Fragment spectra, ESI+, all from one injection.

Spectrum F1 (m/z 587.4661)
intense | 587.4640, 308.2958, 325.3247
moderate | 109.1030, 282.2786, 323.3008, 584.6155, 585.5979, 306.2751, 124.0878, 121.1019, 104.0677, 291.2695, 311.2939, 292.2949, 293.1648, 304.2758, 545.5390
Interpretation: Low-mass fragments fit 121.1019 C9H13+. No confident formula. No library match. It comes off at 11.9 min.

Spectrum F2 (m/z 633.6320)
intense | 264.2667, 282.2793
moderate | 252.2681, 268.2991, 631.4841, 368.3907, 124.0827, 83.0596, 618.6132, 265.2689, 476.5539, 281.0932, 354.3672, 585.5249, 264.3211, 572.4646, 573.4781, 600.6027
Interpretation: Low-mass fragments fit 83.0596 C4H7N2+. Ranked ion formulas (unconfirmed): C41H81N2O2+ (41% of fragment height). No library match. It comes off at 12.1 min.

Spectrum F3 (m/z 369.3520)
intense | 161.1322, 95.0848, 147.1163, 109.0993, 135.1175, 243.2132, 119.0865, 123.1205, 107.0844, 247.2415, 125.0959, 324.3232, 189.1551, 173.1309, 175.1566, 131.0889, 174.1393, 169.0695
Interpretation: Ion formula probably C27H45+. It comes off at 12.1 min.

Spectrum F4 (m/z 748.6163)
intense | 184.0735 [C5H15NO4P+], 604.5433 [C35H75NO4P+], 605.5598 [C36H78O4P+]
moderate | 606.5529, 480.5139 [C32H66NO+], 603.5348 [C39H71O4+], 746.5596, 536.5764 [C36H74NO+], 95.0864 [C7H11+], 185.0839 [C12H11NO+•], 746.8420, 745.8405, 482.5348, 526.4653, 187.1459, 310.3221, 132.1015 [C6H14NO2+], 193.1569
Interpretation: A weak lead: PC O-34:0, C42H86NO7P, [M+H]+. This scan alone may not settle the call. Confidence 0.55. It comes off at 12.5 min.

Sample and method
Species named by the depositors: Pseudomonas aeruginosa group
Instrument: maXis
Material: sputum culture in artificial CF medium
Setting: pH 6.5
Project: WinCF pH Experiments
Accession: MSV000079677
